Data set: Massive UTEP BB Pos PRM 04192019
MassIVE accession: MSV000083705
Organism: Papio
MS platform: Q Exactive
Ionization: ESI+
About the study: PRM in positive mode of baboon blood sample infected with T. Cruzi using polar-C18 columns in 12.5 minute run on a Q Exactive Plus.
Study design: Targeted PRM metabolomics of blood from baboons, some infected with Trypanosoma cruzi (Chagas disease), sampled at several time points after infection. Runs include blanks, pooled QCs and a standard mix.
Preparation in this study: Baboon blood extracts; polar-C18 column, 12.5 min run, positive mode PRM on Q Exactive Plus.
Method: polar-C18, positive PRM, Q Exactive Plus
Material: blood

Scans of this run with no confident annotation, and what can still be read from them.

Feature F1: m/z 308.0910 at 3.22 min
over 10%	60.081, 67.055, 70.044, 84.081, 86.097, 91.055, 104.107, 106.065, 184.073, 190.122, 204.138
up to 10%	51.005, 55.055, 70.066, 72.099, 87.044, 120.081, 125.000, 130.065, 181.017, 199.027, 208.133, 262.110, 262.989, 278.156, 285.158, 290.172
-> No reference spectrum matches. No formula scored well. By mass alone: 104.107 C5H14NO+, 86.097 C5H12N+, 60.081 C3H10N+. Commonly read as 104.107 (choline), though other structures fit.

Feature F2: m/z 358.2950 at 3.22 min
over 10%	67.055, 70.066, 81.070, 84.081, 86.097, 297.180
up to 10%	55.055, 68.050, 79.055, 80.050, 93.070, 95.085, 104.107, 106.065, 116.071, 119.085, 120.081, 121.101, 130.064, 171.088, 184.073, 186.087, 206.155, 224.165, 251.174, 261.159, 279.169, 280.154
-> Tentative composition C20H40NO4+. A better scan would help confirm this. (p = 0.85)

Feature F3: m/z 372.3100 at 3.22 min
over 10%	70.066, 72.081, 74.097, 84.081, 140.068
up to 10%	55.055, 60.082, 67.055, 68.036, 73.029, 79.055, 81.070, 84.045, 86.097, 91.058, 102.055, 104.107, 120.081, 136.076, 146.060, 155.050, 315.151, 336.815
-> Tentative composition C21H42NO4+. A better scan would help confirm this. Some main peaks are unassigned, so the spectrum may be mixed.

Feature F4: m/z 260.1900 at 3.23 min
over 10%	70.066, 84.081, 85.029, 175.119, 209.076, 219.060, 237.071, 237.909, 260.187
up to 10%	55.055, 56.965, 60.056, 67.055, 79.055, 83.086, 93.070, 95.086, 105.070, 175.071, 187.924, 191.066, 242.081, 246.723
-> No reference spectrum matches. No formula scored well. By mass alone: 84.081 C5H10N+, 83.086 C6H11+, 70.066 C4H8N+. Commonly read as 84.081 (lysine or pipecolate immonium), 70.066 (proline immonium), though other structures fit.

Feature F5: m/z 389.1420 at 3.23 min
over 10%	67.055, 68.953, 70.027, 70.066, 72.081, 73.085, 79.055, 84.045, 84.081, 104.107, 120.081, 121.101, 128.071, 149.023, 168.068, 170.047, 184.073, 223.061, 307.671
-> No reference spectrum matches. No formula scored well. By mass alone: 84.081 C5H10N+, 72.081 C4H10N+, 70.066 C4H8N+. Commonly read as 84.081 (lysine or pipecolate immonium), 70.066 (proline immonium), though other structures fit.

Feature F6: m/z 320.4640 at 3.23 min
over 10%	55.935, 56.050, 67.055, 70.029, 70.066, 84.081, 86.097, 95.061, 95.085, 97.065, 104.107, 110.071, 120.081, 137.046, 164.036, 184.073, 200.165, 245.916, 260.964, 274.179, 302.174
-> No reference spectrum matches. No formula scored well. By mass alone: 104.107 C5H14NO+, 86.097 C5H12N+, 84.081 C5H10N+. Commonly read as 104.107 (choline), 84.081 (lysine or pipecolate immonium), though other structures fit.

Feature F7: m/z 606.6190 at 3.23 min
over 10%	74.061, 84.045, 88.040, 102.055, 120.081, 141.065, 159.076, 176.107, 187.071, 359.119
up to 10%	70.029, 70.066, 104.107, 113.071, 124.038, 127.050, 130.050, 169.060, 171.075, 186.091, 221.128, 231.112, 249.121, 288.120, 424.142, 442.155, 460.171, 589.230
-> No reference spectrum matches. Tentative formulas, best first: C40H80NO2+ (score 0.61, explains 54%). By mass alone: 102.055 C4H8NO2+, 84.045 C4H6NO+, 74.061 C3H8NO+. Commonly read as 84.045 (glutamate or glutamine fragment), though other structures fit.

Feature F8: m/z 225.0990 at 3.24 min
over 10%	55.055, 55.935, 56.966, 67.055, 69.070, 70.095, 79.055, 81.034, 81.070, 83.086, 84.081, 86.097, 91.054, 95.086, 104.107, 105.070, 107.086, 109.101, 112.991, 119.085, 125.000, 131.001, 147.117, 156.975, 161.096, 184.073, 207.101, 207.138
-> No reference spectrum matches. Tentative formulas, best first: C9H13N4O3+ (score 0.17, explains 73%). Precursor loses C2H8NO4P to 84.081. By mass alone: 104.107 C5H14NO+, 81.070 C6H9+, 67.055 C5H7+. Commonly read as 104.107 (choline), though other structures fit.

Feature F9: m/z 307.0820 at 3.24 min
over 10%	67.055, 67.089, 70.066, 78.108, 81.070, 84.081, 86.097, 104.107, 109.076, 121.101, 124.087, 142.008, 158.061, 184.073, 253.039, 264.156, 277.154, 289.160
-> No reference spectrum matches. No formula scored well. By mass alone: 104.107 C5H14NO+, 84.081 C5H10N+, 70.066 C4H8N+. Commonly read as 104.107 (choline), 84.081 (lysine or pipecolate immonium), 70.066 (proline immonium), though other structures fit.

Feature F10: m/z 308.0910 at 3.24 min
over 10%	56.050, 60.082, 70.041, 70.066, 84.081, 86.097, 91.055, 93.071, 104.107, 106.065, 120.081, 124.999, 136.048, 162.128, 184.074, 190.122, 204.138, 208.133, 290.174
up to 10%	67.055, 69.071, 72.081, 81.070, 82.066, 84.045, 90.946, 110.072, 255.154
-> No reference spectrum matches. No formula scored well. By mass alone: 104.107 C5H14NO+, 86.097 C5H12N+, 84.081 C5H10N+. Commonly read as 104.107 (choline), 84.081 (lysine or pipecolate immonium), though other structures fit.

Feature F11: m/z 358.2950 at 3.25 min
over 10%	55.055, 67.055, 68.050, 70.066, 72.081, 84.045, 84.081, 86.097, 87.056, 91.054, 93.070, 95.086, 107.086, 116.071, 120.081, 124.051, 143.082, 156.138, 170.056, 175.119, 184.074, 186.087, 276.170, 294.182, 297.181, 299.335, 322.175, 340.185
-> Tentative composition C20H40NO4+. A better scan would help confirm this.

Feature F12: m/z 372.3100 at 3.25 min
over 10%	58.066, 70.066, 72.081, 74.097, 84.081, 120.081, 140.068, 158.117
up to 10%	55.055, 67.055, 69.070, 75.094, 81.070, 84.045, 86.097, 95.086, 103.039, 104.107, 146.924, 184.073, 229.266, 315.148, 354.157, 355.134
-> Tentative composition C21H42NO4+. A better scan would help confirm this. (p = 0.67)

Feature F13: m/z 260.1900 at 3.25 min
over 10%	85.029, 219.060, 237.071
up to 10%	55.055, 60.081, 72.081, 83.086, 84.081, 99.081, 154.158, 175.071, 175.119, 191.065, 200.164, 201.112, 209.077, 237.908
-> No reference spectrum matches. No formula scored well. By mass alone: 83.086 C6H11+, 60.081 C3H10N+, 55.055 C4H7+.

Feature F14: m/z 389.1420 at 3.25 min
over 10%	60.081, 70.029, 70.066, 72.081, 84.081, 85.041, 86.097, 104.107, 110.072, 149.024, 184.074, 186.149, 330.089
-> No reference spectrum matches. No formula scored well. By mass alone: 84.081 C5H10N+, 70.066 C4H8N+, 70.029 C3H4NO+. Commonly read as 84.081 (lysine or pipecolate immonium), 70.066 (proline immonium), though other structures fit.

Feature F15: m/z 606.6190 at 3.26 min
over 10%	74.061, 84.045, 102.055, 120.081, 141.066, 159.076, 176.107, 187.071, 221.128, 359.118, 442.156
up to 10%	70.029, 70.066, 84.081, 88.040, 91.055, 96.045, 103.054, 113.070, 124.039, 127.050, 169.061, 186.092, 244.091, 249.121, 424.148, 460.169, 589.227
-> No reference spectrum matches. Tentative formulas, best first: C40H80NO2+ (score 0.18, explains 59%). By mass alone: 102.055 C4H8NO2+, 84.045 C4H6NO+, 74.061 C3H8NO+. Commonly read as 84.045 (glutamate or glutamine fragment), though other structures fit.

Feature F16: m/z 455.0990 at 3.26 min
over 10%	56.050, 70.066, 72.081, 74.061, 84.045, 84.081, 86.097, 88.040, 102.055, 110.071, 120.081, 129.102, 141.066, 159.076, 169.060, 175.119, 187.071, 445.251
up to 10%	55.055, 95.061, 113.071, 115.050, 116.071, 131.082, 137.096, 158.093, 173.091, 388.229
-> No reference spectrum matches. No formula scored well. By mass alone: 86.097 C5H12N+, 84.045 C4H6NO+, 72.081 C4H10N+. Commonly read as 86.097 (leucine or isoleucine immonium), 84.045 (glutamate or glutamine fragment), though other structures fit.

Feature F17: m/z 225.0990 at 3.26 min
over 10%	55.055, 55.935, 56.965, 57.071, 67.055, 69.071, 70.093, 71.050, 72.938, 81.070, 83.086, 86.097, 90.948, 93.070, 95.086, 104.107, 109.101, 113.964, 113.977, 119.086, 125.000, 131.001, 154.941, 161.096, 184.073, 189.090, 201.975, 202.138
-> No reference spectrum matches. Tentative formulas, best first: C9H13N4O3+ (score 0.18, explains 64%). By mass alone: 104.107 C5H14NO+, 95.086 C7H11+, 67.055 C5H7+. Commonly read as 104.107 (choline), though other structures fit.

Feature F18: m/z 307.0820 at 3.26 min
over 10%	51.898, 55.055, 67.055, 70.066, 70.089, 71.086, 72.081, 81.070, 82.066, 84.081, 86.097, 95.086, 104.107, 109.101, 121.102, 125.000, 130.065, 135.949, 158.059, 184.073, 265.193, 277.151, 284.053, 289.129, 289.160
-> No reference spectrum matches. No formula scored well. By mass alone: 104.107 C5H14NO+, 84.081 C5H10N+, 72.081 C4H10N+. Commonly read as 104.107 (choline), 84.081 (lysine or pipecolate immonium), though other structures fit.

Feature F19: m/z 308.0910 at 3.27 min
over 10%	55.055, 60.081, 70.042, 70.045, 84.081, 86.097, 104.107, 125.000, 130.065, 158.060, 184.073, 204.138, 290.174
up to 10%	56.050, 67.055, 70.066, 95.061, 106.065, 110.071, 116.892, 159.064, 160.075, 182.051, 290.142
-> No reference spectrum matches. No formula scored well. By mass alone: 130.065 C9H8N+, 104.107 C5H14NO+, 86.097 C5H12N+. Commonly read as 130.065 (indole methylene), 104.107 (choline), though other structures fit.
